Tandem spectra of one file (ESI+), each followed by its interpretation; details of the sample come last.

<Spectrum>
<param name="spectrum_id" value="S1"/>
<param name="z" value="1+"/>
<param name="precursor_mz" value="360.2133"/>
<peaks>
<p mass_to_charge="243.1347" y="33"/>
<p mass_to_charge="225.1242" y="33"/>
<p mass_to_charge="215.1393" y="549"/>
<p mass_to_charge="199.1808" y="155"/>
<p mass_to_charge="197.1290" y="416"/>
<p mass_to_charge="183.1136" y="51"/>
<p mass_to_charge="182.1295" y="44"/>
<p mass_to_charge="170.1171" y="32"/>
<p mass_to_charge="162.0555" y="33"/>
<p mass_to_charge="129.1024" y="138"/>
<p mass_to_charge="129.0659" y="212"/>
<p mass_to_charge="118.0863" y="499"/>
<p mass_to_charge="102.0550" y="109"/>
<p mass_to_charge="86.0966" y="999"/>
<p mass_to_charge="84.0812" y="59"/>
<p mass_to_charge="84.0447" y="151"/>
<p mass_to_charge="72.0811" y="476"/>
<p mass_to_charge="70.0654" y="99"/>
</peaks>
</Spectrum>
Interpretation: Tentatively Glu-Ile-Val, CCC(C)C(NC(=O)C(N)CCC(=O)O)C(=O)NC(C(=O)O)C(C)C or a related isomer (C16H29N3O6, [M+H]+). Likely class: Polypeptides. Observed at 1.4 min.
Structure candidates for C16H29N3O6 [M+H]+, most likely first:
  Glu-Ile-Val, CCC(C)C(NC(=O)C(N)CCC(=O)O)C(=O)NC(C(=O)O)C(C)C: 0.34
  Glu-Leu-Val, CC(C)CC(NC(=O)C(N)CCC(=O)O)C(=O)NC(C(=O)O)C(C)C: 0.09
  none of these: 0.57
Peak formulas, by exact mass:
  215.1393 = C10H19N2O3+ (C6H11NO3 lost)
  199.1808 = C11H23N2O+ (C5H7NO5 lost)
  197.1290 = C10H17N2O2+ (C6H13NO4 lost)
  183.1136 = C9H15N2O2+ (C7H15NO4 lost)
  182.1295 = C9H16N3O+ (C7H14O5 lost)
  129.0659 = C5H9N2O2+
  118.0863 = C5H12NO2+
  102.0550 = C4H8NO2+
  86.0966 = C5H12N+
  84.0812 = C5H10N+
  84.0447 = C4H6NO+
  72.0811 = C4H10N+
  70.0654 = C4H8N+

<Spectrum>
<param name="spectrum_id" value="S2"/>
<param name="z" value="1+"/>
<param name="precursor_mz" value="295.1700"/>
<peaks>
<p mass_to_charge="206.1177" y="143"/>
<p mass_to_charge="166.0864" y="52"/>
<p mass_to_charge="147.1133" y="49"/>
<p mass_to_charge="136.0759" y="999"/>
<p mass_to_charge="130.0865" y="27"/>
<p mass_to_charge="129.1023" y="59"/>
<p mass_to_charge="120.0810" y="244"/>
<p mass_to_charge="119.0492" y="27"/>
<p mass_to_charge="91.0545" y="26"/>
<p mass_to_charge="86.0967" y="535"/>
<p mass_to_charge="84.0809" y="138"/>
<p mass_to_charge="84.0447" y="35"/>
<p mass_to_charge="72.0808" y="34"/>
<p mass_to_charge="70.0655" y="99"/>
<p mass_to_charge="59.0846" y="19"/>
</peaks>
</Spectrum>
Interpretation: Small ions: 120.0810 C8H10N+, 86.0967 C5H12N+, 84.0809 C5H10N+, 70.0655 C4H8N+. Often a marker: 120.0810 (phenylalanine immonium), 86.0967 (leucine or isoleucine immonium); isomers are possible. No confident formula. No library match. Observed at 1.4 min.

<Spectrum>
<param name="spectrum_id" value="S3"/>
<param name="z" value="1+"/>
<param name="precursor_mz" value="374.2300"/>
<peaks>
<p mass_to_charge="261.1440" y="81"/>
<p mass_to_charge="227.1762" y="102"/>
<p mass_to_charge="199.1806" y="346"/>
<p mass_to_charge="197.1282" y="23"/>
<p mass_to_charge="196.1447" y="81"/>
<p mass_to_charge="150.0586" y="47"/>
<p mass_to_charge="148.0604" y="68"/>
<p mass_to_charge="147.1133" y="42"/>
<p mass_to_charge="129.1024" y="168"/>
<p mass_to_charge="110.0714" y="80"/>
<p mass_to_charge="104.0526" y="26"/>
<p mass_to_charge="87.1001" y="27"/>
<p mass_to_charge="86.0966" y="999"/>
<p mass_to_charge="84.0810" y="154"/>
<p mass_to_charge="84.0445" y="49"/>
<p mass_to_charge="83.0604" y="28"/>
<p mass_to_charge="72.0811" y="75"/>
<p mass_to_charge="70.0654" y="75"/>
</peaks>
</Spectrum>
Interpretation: Tentatively Ile-Ile-Glu, CCC(C)C(N)C(=O)NC(C(=O)NC(CCC(=O)O)C(=O)O)C(C)CC or a related isomer (C17H31N3O6, [M+H]+). Observed at 1.4 min.
Structure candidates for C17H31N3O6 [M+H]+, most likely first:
  Ile-Ile-Glu, CCC(C)C(N)C(=O)NC(C(=O)NC(CCC(=O)O)C(=O)O)C(C)CC: 0.16
  Leu-Leu-Glu, CC(C)CC(N)C(=O)NC(CC(C)C)C(=O)NC(CCC(=O)O)C(=O)O: 0.10
  Ile-Leu-Glu, CCC(C)C(N)C(=O)NC(CC(C)C)C(=O)NC(CCC(=O)O)C(=O)O: 0.07
  Leu-Ile-Glu, CCC(C)C(NC(=O)C(N)CC(C)C)C(=O)NC(CCC(=O)O)C(=O)O: 0.05
  none of these: 0.62
Peak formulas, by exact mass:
  261.1440 = C11H21N2O5+ (C6H11NO lost)
  227.1762 = C12H23N2O2+ (C5H9NO4 lost)
  199.1806 = C11H23N2O+ (C6H9NO5 lost)
  196.1447 = C10H18N3O+ (C7H14O5 lost)
  148.0604 = C5H10NO4+
  147.1133 = C6H15N2O2+
  110.0714 = C5H8N3+
  86.0966 = C5H12N+
  84.0810 = C5H10N+
  84.0445 = C4H6NO+
  72.0811 = C4H10N+
  70.0654 = C4H8N+

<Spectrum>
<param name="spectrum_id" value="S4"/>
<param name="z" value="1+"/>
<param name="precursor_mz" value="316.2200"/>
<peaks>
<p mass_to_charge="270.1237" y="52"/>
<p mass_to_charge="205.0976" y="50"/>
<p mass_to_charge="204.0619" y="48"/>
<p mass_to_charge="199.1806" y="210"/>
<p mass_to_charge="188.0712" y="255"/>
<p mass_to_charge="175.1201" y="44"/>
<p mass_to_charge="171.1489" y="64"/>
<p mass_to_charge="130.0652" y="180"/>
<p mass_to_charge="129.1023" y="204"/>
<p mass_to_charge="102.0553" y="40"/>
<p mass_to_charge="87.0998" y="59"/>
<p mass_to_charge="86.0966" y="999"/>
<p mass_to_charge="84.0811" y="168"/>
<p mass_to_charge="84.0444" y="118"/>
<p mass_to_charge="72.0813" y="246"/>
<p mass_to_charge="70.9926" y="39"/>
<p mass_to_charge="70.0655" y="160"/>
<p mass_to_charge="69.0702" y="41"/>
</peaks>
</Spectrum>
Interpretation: Small ions: 86.0966 C5H12N+, 84.0811 C5H10N+, 84.0444 C4H6NO+, 72.0813 C4H10N+, 70.0655 C4H8N+. Often a marker: 86.0966 (leucine or isoleucine immonium), 84.0811 (lysine or pipecolate immonium), 70.0655 (proline immonium); isomers are possible. No confident formula. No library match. Observed at 1.5 min.

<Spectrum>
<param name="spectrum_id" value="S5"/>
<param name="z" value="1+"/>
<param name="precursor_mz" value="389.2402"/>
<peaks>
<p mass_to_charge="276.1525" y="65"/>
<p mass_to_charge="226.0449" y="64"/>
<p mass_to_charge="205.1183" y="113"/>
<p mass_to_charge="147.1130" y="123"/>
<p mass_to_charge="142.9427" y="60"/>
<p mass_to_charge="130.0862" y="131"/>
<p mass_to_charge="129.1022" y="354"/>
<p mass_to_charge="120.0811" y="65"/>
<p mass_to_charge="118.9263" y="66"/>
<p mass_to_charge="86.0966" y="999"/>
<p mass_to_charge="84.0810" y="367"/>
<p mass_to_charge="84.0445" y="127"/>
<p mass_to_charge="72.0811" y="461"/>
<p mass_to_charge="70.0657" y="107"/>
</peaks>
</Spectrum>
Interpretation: Ion C17H33N4O6+, likely [M+H]+ of C17H32N4O6; structure open. Likely class: Polypeptides. Observed at 1.5 min.
Peak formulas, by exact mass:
  205.1183 = C8H17N2O4+ (C9H16N2O2 lost)
  147.1130 = C6H15N2O2+
  130.0862 = C6H12NO2+
  120.0811 = C8H10N+
  86.0966 = C5H12N+
  84.0810 = C5H10N+
  84.0445 = C4H6NO+
  72.0811 = C4H10N+
  70.0657 = C4H8N+

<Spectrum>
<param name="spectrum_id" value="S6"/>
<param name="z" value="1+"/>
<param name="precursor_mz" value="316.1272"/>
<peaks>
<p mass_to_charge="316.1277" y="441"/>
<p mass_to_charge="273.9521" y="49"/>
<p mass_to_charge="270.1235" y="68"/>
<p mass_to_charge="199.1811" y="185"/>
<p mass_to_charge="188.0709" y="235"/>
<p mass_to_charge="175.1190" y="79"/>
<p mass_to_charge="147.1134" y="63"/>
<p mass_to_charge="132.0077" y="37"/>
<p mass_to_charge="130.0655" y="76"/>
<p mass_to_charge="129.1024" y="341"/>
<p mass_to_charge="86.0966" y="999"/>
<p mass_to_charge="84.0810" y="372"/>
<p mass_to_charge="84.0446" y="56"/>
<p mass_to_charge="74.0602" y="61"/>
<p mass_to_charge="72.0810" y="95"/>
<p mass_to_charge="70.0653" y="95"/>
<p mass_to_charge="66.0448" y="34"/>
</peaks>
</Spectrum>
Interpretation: Small ions: 147.1134 C6H15N2O2+, 130.0655 C9H8N+, 86.0966 C5H12N+, 84.0810 C5H10N+, 84.0446 C4H6NO+, 74.0602 C3H8NO+, 72.0810 C4H10N+, 70.0653 C4H8N+. Often a marker: 86.0966 (leucine or isoleucine immonium), 84.0810 (lysine or pipecolate immonium); isomers are possible. No confident formula. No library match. Observed at 1.5 min.

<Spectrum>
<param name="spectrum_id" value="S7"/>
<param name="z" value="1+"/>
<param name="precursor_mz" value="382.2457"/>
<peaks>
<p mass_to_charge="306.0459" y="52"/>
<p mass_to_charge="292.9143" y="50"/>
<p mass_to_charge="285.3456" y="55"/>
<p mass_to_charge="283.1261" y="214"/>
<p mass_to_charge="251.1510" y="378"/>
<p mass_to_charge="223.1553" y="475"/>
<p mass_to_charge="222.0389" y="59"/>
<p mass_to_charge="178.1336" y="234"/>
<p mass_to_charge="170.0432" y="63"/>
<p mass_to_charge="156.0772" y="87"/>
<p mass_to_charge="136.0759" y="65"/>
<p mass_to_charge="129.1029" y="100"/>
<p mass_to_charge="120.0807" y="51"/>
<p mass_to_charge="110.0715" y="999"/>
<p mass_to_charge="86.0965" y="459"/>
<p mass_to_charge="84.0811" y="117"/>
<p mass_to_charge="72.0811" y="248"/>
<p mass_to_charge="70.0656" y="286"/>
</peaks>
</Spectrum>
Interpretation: Tentatively CCC(C)C(NC(=O)C(Cc1cnc[nH]1)NC(=O)C(N)CC(C)C)C(=O)O or a related isomer (C18H31N5O4, [M+H]+). Likely class: Polypeptides. Observed at 1.6 min.
Peak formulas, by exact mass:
  251.1510 = C12H19N4O2+ (C6H13NO2 lost)
  223.1553 = C11H19N4O+ (C7H13NO3 lost)
  178.1336 = C10H16N3+
  156.0772 = C6H10N3O2+
  136.0759 = C8H10NO+
  120.0807 = C8H10N+
  110.0715 = C5H8N3+
  86.0965 = C5H12N+
  84.0811 = C5H10N+
  72.0811 = C4H10N+
  70.0656 = C4H8N+

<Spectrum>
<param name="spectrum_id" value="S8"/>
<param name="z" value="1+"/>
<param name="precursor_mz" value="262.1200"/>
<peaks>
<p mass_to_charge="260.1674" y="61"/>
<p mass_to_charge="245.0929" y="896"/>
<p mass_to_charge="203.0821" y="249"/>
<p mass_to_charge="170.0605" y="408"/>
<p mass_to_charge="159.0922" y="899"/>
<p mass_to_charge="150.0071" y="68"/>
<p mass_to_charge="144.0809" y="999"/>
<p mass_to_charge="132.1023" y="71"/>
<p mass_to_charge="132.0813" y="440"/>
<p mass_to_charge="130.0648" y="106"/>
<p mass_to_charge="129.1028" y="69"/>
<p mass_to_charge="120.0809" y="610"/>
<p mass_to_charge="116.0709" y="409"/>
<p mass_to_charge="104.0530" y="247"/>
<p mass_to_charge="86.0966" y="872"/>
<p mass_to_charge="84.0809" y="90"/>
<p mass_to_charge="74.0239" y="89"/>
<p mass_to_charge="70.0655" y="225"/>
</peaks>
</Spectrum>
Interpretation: [M+H]+ of C13H15N3O3; probably Trp-gly, NC(Cc1c[nH]c2ccccc12)C(=O)NCC(=O)O or a near isomer. Observed at 1.6 min.
Structure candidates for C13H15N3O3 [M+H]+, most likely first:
  Trp-gly, NC(Cc1c[nH]c2ccccc12)C(=O)NCC(=O)O: 0.87
  none of these: 0.13
Peak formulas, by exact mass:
  245.0929 = C13H13N2O3+ (NH3 lost)
  203.0821 = C11H11N2O2+ (C2H5NO lost)
  170.0605 = C11H8NO+ (C2H8N2O2 lost)
  159.0922 = C10H11N2+ (C3H5NO3 lost)
  144.0809 = C10H10N+ (C3H6N2O3 lost)
  132.0813 = C9H10N+ (C4H6N2O3 lost)
  130.0648 = C9H8N+ (C4H8N2O3 lost)
  120.0809 = C8H10N+ (C5H6N2O3 lost)
  116.0709 = C5H10NO2+ (C8H6N2O lost)
  86.0966 = C5H12N+ (C8H4N2O3 lost)
  84.0809 = C5H10N+ (C8H6N2O3 lost)
  74.0239 = C2H4NO2+ (C11H12N2O lost)
  70.0655 = C4H8N+ (C9H8N2O3 lost)

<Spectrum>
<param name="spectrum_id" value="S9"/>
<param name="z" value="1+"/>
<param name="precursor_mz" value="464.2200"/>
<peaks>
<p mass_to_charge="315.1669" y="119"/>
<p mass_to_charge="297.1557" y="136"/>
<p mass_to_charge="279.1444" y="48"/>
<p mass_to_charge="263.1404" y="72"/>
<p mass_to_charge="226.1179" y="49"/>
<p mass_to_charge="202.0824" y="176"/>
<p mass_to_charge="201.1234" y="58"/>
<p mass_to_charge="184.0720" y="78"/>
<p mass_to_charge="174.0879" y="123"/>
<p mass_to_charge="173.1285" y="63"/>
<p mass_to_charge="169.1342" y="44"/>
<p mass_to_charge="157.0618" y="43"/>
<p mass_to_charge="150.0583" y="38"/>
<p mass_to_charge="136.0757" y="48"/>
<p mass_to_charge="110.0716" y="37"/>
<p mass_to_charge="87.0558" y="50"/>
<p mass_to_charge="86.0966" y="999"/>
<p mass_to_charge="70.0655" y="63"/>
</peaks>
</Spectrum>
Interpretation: Ion C18H34N5O7S+, likely [M+H]+ of C18H33N5O7S; structure open. Likely class: Polypeptides. Observed at 1.7 min.
Structure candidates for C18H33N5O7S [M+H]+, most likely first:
  CCC(C)C(NC(=O)C(CO)NC(=O)C(N)CC(N)=O)C(=O)NC(CCSC)C(=O)O (in silico): 0.10
  CSCCC(NC(=O)C(CC(C)C)NC(=O)C(CO)NC(=O)C(N)CC(N)=O)C(=O)O (in silico): 0.06
  none of these: 0.84
Peak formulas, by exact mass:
  315.1669 = C13H23N4O5+ (C5H11NO2S lost)
  297.1557 = C13H21N4O4+ (C5H13NO3S lost)
  226.1179 = C10H16N3O3+
  202.0824 = C7H12N3O4+
  201.1234 = C9H17N2O3+
  184.0720 = C7H10N3O3+
  174.0879 = C6H12N3O3+
  173.1285 = C8H17N2O2+
  169.1342 = C9H17N2O+
  157.0618 = C6H9N2O3+
  136.0757 = C8H10NO+
  87.0558 = C3H7N2O+
  86.0966 = C5H12N+
  70.0655 = C4H8N+

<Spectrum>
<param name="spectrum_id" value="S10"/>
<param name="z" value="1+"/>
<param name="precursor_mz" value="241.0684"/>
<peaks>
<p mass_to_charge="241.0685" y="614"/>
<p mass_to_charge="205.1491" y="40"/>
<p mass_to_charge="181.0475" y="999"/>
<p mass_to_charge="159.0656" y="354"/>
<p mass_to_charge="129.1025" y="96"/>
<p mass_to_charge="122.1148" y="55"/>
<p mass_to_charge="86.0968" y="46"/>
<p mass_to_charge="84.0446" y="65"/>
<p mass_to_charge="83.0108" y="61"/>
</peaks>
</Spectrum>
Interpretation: Tentatively triacetin, CC(=O)OCC(COC(C)=O)OC(C)=O (C9H14O6, [M+Na]+). Likely class: Glycerolipids. Observed at 1.7 min.
Structure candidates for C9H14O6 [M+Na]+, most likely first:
  triacetin, CC(=O)OCC(COC(C)=O)OC(C)=O: 0.68
  none of these: 0.32
Peak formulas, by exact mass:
  241.0685 = C9H14NaO6+ (precursor)
  181.0475 = C7H10NaO4+ (C2H4O2 lost)
  159.0656 = C7H11O4+ (C2H3NaO2 lost)
  83.0108 = C2H4NaO2+ (C7H10O4 lost)

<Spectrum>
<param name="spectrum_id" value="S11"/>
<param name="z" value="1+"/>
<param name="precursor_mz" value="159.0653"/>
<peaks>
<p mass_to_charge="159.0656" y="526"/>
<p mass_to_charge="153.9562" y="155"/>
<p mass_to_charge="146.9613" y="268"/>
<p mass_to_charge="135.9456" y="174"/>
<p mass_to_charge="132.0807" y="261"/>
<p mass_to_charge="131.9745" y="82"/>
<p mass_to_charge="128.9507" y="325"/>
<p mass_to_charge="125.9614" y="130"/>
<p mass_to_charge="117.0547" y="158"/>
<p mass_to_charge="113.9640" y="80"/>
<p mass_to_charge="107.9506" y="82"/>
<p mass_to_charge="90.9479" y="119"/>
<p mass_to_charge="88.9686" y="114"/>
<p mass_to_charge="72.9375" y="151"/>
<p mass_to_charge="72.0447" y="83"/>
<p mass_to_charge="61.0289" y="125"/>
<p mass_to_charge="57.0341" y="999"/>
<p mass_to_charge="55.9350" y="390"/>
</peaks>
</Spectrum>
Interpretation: Ion formula probably C7H11O4+. Possibly formed in the source. Observed at 1.7 min.

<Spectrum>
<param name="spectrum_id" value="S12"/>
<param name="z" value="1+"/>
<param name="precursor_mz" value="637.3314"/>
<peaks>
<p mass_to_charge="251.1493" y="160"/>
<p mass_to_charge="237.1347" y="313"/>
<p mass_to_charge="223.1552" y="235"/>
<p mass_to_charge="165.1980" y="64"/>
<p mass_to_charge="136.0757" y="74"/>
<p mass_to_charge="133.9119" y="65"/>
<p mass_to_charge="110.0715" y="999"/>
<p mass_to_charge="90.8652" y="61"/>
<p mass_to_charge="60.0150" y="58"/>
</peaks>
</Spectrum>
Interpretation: Small ions: 136.0757 C8H10NO+, 110.0715 C5H8N3+. Often a marker: 110.0715 (histidine immonium); isomers are possible. No confident formula. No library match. Observed at 1.7 min.

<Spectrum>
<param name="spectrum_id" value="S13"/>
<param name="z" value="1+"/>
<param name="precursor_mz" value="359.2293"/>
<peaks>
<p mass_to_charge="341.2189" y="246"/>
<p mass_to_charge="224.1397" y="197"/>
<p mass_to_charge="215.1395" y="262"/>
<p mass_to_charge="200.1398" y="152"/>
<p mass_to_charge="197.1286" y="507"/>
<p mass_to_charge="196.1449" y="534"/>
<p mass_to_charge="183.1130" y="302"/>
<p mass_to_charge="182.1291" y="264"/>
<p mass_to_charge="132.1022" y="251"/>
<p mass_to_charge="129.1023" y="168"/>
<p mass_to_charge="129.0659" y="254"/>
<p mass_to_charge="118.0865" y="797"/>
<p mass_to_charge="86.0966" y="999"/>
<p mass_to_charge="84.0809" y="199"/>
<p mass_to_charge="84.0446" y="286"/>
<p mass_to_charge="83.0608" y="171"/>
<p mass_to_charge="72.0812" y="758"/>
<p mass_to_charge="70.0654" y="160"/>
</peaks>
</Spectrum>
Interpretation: Tentatively Gln-Val-Leu, CC(C)CC(NC(=O)C(NC(=O)C(N)CCC(N)=O)C(C)C)C(=O)O or a related isomer (C16H30N4O5, [M+H]+). Observed at 1.7 min.
Structure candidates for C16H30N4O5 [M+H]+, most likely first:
  Gln-Val-Leu, CC(C)CC(NC(=O)C(NC(=O)C(N)CCC(N)=O)C(C)C)C(=O)O: 0.17
  Gln-Val-Ile, CCC(C)C(NC(=O)C(NC(=O)C(N)CCC(N)=O)C(C)C)C(=O)O: 0.10
  Gln-Leu-Val, CC(C)CC(NC(=O)C(N)CCC(N)=O)C(=O)NC(C(=O)O)C(C)C: 0.05
  none of these: 0.68
Peak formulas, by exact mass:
  341.2189 = C16H29N4O4+ (H2O lost)
  224.1397 = C11H18N3O2+ (C5H13NO3 lost)
  215.1395 = C10H19N2O3+ (C6H12N2O2 lost)
  200.1398 = C9H18N3O2+ (C7H13NO3 lost)
  197.1286 = C10H17N2O2+ (C6H14N2O3 lost)
  196.1449 = C10H18N3O+ (C6H13NO4 lost)
  183.1130 = C9H15N2O2+ (C7H16N2O3 lost)
  182.1291 = C9H16N3O+ (C7H15NO4 lost)
  132.1022 = C6H14NO2+
  129.0659 = C5H9N2O2+
  118.0865 = C5H12NO2+
  86.0966 = C5H12N+
  84.0809 = C5H10N+
  84.0446 = C4H6NO+
  83.0608 = C4H7N2+
  72.0812 = C4H10N+
  70.0654 = C4H8N+

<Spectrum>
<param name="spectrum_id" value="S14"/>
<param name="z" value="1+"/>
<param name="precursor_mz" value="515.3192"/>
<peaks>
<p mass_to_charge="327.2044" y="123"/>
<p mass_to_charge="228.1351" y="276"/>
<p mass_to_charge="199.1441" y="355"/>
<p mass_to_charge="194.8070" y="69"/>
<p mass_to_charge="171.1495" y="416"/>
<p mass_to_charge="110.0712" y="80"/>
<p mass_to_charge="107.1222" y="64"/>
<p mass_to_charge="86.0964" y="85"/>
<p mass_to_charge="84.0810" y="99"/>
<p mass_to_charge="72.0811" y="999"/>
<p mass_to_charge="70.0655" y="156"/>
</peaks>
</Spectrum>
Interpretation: Ion C23H43N6O7+, likely [M+H]+ of C23H42N6O7; structure open. Likely class: Carboxylic acids and derivatives. Observed at 1.7 min.
Structure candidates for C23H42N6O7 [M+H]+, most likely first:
  CC(NC(=O)C(NC(=O)C(C)NC(=O)CNC(=O)C(NC(=O)C(N)C(C)C)C(C)C)C(C)C)C(=O)O (in silico): 0.13
  none of these: 0.87
Peak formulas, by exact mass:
  228.1351 = C10H18N3O3+
  199.1441 = C10H19N2O2+
  171.1495 = C9H19N2O+
  110.0712 = C5H8N3+
  86.0964 = C5H12N+
  84.0810 = C5H10N+
  72.0811 = C4H10N+
  70.0655 = C4H8N+

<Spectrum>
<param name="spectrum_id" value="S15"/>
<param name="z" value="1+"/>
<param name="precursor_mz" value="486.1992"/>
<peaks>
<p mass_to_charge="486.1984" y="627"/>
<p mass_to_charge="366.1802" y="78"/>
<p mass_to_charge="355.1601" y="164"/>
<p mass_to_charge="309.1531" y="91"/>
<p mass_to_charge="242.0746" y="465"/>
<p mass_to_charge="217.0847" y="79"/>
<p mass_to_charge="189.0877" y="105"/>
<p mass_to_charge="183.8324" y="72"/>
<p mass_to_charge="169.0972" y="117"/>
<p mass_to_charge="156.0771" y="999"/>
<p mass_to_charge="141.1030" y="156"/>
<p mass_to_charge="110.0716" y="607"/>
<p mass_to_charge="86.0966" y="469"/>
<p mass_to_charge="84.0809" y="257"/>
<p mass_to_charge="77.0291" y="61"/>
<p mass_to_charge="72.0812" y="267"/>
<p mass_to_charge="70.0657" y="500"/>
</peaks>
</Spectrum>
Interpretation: Ion C18H33N5NaO7S+, likely [M+Na]+ of C18H33N5O7S; structure open. This ion alone may not settle the call. Observed at 1.7 min.
Peak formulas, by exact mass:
  486.1984 = C18H33N5NaO7S+ (precursor)
  366.1802 = C13H28N5O5S+ (C5H5NaO2 lost)
  355.1601 = C13H24N4NaO6+ (C5H9NOS lost)
  189.0877 = C7H13N2O4+
  169.0972 = C8H13N2O2+
  156.0771 = C6H10N3O2+
  141.1030 = C7H13N2O+
  110.0716 = C5H8N3+
  86.0966 = C5H12N+
  84.0809 = C5H10N+
  72.0812 = C4H10N+
  70.0657 = C4H8N+

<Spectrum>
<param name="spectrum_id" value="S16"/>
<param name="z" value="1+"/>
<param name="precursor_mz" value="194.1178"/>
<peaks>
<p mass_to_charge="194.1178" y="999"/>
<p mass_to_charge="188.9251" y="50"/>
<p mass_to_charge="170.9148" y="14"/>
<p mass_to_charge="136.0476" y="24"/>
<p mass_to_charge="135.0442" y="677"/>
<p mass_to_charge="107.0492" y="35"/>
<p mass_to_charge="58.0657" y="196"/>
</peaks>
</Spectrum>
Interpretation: Tentatively (4-carboxyphenyl)methyl-trimethylazanium, C[N+](C)(C)Cc1ccc(C(=O)O)cc1 (C11H16NO2, [M]+). Observed at 1.8 min.
Structure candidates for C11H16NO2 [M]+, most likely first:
  (4-carboxyphenyl)methyl-trimethylazanium, C[N+](C)(C)Cc1ccc(C(=O)O)cc1: 0.58
  (3-carboxyphenyl)methyl-trimethylazanium, C[N+](C)(C)Cc1cccc(C(=O)O)c1: 0.06
  none of these: 0.36
Peak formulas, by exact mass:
  194.1178 = C11H16NO2+ (precursor)
  135.0442 = C8H7O2+ (C3H9N lost)
  107.0492 = C7H7O+ (C4H9NO lost)
  58.0657 = C3H8N+ (C8H8O2 lost)

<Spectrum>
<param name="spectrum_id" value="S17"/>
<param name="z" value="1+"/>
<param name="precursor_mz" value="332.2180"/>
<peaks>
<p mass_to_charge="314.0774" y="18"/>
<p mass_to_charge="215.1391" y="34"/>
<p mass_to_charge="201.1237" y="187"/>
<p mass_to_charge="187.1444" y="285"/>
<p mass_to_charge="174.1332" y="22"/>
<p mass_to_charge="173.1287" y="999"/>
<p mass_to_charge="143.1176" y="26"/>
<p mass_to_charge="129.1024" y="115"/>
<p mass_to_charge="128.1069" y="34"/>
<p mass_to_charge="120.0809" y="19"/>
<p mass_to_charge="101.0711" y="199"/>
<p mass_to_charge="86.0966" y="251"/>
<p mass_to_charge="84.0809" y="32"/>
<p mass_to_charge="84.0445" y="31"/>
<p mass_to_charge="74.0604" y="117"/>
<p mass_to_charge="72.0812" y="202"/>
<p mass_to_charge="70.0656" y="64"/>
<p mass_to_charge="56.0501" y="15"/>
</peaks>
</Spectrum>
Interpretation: Ion C15H30N3O5+, likely [M+H]+ of C15H29N3O5; structure open. Observed at 1.8 min.
Structure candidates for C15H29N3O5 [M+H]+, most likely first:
  Thr-Val-Leu, CC(C)CC(NC(=O)C(NC(=O)C(N)C(C)O)C(C)C)C(=O)O: 0.20
  Thr-Val-Ile, CCC(C)C(NC(=O)C(NC(=O)C(N)C(C)O)C(C)C)C(=O)O: 0.14
  none of these: 0.66
Peak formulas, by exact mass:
  201.1237 = C9H17N2O3+ (C6H13NO2 lost)
  187.1444 = C9H19N2O2+ (C6H11NO3 lost)
  173.1287 = C8H17N2O2+ (C7H13NO3 lost)
  101.0711 = C4H9N2O+
  86.0966 = C5H12N+
  74.0604 = C3H8NO+
  72.0812 = C4H10N+
  70.0656 = C4H8N+

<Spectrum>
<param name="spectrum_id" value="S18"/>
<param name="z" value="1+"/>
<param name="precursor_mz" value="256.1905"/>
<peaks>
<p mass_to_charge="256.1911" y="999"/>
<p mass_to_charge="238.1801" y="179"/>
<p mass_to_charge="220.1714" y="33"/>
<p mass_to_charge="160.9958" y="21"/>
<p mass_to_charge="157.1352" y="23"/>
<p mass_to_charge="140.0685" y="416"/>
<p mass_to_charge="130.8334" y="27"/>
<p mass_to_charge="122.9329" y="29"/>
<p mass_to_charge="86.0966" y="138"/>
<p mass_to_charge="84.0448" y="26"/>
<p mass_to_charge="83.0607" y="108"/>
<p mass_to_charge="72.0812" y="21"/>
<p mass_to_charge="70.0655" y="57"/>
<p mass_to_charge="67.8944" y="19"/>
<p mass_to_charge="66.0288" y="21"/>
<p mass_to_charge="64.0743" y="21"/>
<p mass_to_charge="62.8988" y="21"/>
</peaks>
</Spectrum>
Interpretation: Ion formula probably C14H26NO3+. This scan alone may not settle the call. Observed at 1.8 min.

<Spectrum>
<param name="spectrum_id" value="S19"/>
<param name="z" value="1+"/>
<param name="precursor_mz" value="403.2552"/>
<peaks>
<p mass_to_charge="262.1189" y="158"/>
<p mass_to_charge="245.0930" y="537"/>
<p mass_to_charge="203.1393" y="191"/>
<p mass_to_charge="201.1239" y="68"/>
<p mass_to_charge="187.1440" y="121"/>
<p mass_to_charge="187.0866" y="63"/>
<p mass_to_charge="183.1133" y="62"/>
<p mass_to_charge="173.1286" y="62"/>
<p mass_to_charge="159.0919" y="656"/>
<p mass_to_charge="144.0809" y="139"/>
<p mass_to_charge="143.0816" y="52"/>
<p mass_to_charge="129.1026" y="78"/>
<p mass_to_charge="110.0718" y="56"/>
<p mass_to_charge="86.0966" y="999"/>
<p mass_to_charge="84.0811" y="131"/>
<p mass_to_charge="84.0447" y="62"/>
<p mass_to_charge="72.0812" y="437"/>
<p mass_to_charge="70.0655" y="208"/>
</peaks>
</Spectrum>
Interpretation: Ion C18H35N4O6+, likely [M+H]+ of C18H34N4O6; structure open. Observed at 1.8 min.
Peak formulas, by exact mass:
  203.1393 = C9H19N2O3+
  201.1239 = C9H17N2O3+
  187.1440 = C9H19N2O2+
  187.0866 = C11H11N2O+
  183.1133 = C9H15N2O2+
  173.1286 = C8H17N2O2+
  159.0919 = C10H11N2+
  144.0809 = C10H10N+
  143.0816 = C6H11N2O2+
  110.0718 = C5H8N3+
  86.0966 = C5H12N+
  84.0811 = C5H10N+
  84.0447 = C4H6NO+
  72.0812 = C4H10N+
  70.0655 = C4H8N+

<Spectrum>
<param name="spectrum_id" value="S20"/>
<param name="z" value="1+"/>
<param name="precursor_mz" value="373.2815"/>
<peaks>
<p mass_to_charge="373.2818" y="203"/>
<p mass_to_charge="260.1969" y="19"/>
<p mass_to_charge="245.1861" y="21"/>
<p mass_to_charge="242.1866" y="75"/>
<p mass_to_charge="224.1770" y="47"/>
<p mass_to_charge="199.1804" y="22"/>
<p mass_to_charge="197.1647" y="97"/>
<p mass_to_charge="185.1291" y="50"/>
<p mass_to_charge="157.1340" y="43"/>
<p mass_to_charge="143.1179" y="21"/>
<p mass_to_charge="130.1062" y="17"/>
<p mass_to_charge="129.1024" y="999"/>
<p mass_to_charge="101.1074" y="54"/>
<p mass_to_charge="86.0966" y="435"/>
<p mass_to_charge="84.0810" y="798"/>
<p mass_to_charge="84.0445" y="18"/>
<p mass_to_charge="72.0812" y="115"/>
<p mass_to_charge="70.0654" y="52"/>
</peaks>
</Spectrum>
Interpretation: Tentatively Lys-Ile-Leu, CCC(C)C(NC(=O)C(N)CCCCN)C(=O)NC(CC(C)C)C(=O)O or a related isomer (C18H36N4O4, [M+H]+). Likely class: Polypeptides. Observed at 1.8 min.
Peak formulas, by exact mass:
  373.2818 = C18H37N4O4+ (precursor)
  242.1866 = C12H24N3O2+ (C6H13NO2 lost)
  197.1647 = C11H21N2O+ (C7H16N2O3 lost)
  185.1291 = C9H17N2O2+ (C9H20N2O2 lost)
  157.1340 = C8H17N2O+
  101.1074 = C5H13N2+
  86.0966 = C5H12N+
  84.0810 = C5H10N+
  72.0812 = C4H10N+
  70.0654 = C4H8N+

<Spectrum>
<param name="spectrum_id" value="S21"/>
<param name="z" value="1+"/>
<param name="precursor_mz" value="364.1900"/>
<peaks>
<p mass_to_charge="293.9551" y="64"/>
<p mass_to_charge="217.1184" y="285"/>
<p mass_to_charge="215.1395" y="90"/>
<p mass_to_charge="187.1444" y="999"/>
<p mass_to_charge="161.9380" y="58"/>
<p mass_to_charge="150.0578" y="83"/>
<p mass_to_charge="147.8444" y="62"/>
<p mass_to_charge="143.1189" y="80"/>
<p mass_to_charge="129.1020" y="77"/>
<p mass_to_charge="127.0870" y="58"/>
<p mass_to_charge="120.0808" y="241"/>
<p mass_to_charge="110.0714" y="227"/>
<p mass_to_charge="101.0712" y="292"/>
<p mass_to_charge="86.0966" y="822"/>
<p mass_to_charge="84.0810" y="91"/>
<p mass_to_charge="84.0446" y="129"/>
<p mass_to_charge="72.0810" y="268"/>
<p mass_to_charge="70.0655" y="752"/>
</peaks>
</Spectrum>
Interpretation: Tentatively Ile-Met-Thr, CCC(C)C(N)C(=O)NC(CCSC)C(=O)NC(C(=O)O)C(C)O or a related isomer (C15H29N3O5S, [M+H]+). Observed at 1.9 min.
Peak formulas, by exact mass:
  217.1184 = C9H17N2O4+ (C6H13NOS lost)
  215.1395 = C10H19N2O3+ (C5H11NO2S lost)
  187.1444 = C9H19N2O2+ (C6H11NO3S lost)
  150.0578 = C5H12NO2S+
  143.1189 = C7H15N2O+
  127.0870 = C6H11N2O+
  120.0808 = C8H10N+
  110.0714 = C5H8N3+
  101.0712 = C4H9N2O+
  86.0966 = C5H12N+
  84.0810 = C5H10N+
  84.0446 = C4H6NO+
  72.0810 = C4H10N+
  70.0655 = C4H8N+

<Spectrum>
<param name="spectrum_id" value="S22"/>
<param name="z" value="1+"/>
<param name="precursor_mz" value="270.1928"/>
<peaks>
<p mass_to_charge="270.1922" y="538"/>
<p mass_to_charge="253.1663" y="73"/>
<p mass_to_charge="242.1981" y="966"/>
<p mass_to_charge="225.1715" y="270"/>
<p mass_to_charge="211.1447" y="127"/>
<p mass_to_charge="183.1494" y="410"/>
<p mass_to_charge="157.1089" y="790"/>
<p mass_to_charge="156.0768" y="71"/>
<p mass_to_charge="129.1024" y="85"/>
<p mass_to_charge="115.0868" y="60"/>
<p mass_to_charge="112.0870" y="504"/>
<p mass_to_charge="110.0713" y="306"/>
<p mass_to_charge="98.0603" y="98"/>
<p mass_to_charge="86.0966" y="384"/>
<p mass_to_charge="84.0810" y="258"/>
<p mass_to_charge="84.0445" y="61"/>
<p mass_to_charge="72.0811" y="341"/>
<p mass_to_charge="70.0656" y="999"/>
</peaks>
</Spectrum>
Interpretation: Ion formula probably C12H24N5O2+. Likely class: Carboxylic acids and derivatives. Observed at 2.0 min.
Peak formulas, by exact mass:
  270.1922 = C12H24N5O2+ (precursor)
  253.1663 = C12H21N4O2+ (NH3 lost)
  242.1981 = C11H24N5O+ (CO lost)
  225.1715 = C11H21N4O+ (CH3NO lost)
  211.1447 = C11H19N2O2+ (CH5N3 lost)
  183.1494 = C10H19N2O+ (C2H5N3O lost)
  157.1089 = C6H13N4O+ (C6H11NO lost)
  156.0768 = C6H10N3O2+ (C6H14N2 lost)
  115.0868 = C5H11N2O+ (C7H13N3O lost)
  112.0870 = C5H10N3+ (C7H14N2O2 lost)
  110.0713 = C5H8N3+ (C7H16N2O2 lost)
  98.0603 = C5H8NO+ (C7H16N4O lost)
  86.0966 = C5H12N+ (C7H12N4O2 lost)
  84.0810 = C5H10N+ (C7H14N4O2 lost)
  84.0445 = C4H6NO+ (C8H18N4O lost)
  72.0811 = C4H10N+ (C8H14N4O2 lost)
  70.0656 = C4H8N+

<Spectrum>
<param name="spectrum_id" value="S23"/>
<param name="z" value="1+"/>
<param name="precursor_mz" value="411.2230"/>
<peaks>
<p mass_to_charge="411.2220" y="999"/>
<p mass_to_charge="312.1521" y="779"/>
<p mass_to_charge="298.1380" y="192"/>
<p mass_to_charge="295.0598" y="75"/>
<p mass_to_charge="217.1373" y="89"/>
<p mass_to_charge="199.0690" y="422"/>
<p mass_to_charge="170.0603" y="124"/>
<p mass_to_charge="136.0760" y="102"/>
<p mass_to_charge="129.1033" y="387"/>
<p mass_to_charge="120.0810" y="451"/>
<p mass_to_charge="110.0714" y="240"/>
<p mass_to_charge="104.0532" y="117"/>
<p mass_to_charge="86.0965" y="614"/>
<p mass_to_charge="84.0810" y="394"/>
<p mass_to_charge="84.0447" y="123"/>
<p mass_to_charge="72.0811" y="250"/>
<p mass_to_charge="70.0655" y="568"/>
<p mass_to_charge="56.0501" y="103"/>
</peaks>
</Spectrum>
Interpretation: Composition C19H31N4O6+; not identified further. Possibly formed in the source. Observed at 2.0 min.
Peak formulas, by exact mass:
  411.2220 = C19H31N4O6+ (precursor)
  170.0603 = C11H8NO+
  136.0760 = C8H10NO+
  120.0810 = C8H10N+
  110.0714 = C5H8N3+
  86.0965 = C5H12N+
  84.0810 = C5H10N+
  84.0447 = C4H6NO+
  72.0811 = C4H10N+
  70.0655 = C4H8N+
  56.0501 = C3H6N+

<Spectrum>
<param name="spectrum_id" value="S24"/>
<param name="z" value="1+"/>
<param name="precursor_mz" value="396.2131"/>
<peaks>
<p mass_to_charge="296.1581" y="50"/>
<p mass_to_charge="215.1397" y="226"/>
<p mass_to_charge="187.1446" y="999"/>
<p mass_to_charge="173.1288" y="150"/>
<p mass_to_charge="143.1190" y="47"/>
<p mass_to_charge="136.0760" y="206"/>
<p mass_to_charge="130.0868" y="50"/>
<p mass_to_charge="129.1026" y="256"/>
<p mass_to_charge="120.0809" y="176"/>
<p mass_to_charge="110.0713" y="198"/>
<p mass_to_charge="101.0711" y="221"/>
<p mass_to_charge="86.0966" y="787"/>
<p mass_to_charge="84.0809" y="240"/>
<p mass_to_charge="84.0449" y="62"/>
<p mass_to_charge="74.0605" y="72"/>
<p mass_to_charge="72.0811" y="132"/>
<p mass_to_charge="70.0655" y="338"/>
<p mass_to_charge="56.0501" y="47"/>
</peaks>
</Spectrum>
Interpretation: Ion C19H30N3O6+, likely [M+H]+ of C19H29N3O6; structure open. Observed at 2.0 min.
Structure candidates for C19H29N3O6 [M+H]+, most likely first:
  Thr-Leu-Tyr, CC(C)CC(NC(=O)C(N)C(C)O)C(=O)NC(Cc1ccc(O)cc1)C(=O)O: 0.27
  Thr-Ile-Tyr, CCC(C)C(NC(=O)C(N)C(C)O)C(=O)NC(Cc1ccc(O)cc1)C(=O)O: 0.11
  none of these: 0.62
Peak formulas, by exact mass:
  215.1397 = C10H19N2O3+ (C9H11NO3 lost)
  187.1446 = C9H19N2O2+
  173.1288 = C8H17N2O2+
  143.1190 = C7H15N2O+
  136.0760 = C8H10NO+
  130.0868 = C6H12NO2+
  120.0809 = C8H10N+
  110.0713 = C5H8N3+
  101.0711 = C4H9N2O+
  86.0966 = C5H12N+
  84.0809 = C5H10N+
  84.0449 = C4H6NO+
  74.0605 = C3H8NO+
  72.0811 = C4H10N+
  70.0655 = C4H8N+
  56.0501 = C3H6N+

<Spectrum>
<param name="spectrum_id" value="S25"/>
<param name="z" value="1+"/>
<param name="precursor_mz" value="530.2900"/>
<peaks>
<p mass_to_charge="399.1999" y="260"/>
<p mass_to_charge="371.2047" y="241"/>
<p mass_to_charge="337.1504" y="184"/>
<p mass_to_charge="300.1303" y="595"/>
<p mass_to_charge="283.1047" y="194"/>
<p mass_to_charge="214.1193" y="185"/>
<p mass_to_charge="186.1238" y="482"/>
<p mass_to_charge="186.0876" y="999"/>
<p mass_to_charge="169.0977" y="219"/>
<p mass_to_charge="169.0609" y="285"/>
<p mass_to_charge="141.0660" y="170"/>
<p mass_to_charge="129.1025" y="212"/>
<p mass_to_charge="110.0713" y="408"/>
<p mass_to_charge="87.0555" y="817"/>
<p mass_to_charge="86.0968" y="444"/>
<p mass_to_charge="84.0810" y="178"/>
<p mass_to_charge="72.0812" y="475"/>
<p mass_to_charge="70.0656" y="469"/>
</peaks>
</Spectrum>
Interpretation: Small ions: 169.0977 C8H13N2O2+, 169.0609 C7H9N2O3+, 141.0660 C6H9N2O2+, 110.0713 C5H8N3+, 87.0555 C3H7N2O+, 86.0968 C5H12N+, 84.0810 C5H10N+, 72.0812 C4H10N+, 70.0656 C4H8N+. Often a marker: 110.0713 (histidine immonium), 86.0968 (leucine or isoleucine immonium), 84.0810 (lysine or pipecolate immonium); isomers are possible. No confident formula. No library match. Observed at 2.0 min.

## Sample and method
Species: Mus musculus
Instrument: Q Exactive
Extract: methanol-water (1:1)
Method: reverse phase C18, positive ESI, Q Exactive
Material: colon
Project: ABX 3D Mouse Plates 1-16
